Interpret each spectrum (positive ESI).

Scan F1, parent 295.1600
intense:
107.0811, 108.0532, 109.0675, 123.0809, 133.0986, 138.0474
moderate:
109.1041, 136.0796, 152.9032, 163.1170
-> Precursor loses C5H8O4 to 163.1170. Elutes at 1189 s.

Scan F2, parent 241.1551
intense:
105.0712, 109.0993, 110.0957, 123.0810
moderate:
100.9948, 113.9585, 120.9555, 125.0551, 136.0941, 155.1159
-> Tentative composition C12H21N2O3+. This scan alone may not settle the call. Some main peaks are unassigned, so the spectrum may be mixed. Elutes at 1199 s.

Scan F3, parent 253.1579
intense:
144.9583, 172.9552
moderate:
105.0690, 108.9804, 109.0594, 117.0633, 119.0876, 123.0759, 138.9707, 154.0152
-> Unknown. Elutes at 1212 s.

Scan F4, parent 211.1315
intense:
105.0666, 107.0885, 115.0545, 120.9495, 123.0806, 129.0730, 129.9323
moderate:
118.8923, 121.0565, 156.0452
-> Unassigned. Elutes at 1194 s.

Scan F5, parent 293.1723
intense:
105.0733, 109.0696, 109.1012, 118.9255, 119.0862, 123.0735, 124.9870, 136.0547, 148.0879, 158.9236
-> By mass alone: 109.1012 C8H13+. Elutes at 1206 s.

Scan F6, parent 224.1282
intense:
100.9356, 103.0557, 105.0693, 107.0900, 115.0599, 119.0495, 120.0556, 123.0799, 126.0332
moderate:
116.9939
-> Tentative composition C12H18NO3+. Some main peaks are unassigned, so the spectrum may be mixed. Elutes at 1182 s.

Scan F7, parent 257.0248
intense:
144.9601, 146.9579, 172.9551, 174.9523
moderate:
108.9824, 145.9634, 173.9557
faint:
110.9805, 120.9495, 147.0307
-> Reads as inorganic or metal-containing ion. Elutes at 1183 s.

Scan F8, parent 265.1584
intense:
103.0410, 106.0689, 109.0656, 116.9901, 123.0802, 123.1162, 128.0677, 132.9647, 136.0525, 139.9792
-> Unknown. Elutes at 1217 s.

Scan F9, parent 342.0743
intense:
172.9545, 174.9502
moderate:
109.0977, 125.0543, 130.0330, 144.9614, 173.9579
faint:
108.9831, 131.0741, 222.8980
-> Unassigned. Elutes at 1203 s.

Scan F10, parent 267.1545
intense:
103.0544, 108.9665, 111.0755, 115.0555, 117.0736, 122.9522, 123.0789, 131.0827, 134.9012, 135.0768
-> By mass alone: 103.0544 C8H7+. Elutes at 1187 s.

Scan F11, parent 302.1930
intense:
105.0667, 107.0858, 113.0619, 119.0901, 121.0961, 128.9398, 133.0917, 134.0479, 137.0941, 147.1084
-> By mass alone: 107.0858 C8H11+. Elutes at 1180 s.

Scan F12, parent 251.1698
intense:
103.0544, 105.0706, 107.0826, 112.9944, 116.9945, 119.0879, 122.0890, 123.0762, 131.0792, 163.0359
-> Unassigned. Elutes at 1188 s.

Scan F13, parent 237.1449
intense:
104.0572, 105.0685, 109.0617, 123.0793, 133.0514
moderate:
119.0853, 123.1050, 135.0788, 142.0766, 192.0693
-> By mass alone: 133.0514 C6H5N4+. Elutes at 1192 s.

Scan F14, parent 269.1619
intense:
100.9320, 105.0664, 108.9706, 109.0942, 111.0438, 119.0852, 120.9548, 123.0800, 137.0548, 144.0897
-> By mass alone: 119.0852 C9H11+, 105.0664 C3H9N2O2+. Elutes at 1184 s.

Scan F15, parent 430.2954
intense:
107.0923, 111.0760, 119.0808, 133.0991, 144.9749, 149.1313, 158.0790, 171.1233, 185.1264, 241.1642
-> Tentative composition C26H40NO4+. This scan alone may not settle the call. Some main peaks are unassigned, so the spectrum may be mixed. Elutes at 1193 s.

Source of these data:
Listed for the study as a whole: rat, mouse
Acquired on: 6530 QTOF/MS
Preparation in this study: Plasma samples from orally dosed animals analysed by LC-MS/MS on an Agilent 6530 QTOF.
Material: plasma
Time: 2 h
Title: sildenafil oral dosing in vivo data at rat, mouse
